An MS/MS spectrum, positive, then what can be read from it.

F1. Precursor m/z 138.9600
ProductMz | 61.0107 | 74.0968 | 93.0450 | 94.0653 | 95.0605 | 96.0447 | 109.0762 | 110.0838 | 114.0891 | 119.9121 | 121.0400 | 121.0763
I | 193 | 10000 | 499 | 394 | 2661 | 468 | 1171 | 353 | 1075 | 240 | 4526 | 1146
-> Formula: undetermined. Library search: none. It comes off at 0.2 min.

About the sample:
Organism or sample type: Homo sapiens
Mass spectrometer: Q Exactive
Preparation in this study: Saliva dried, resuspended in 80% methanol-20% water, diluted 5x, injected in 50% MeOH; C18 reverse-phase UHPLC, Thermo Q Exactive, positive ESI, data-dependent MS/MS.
Time: 12:00 h
Material: saliva
Extract: 80% methanol
Study: SEED - Saliva Dataset
Tags: saliva, human, SEED
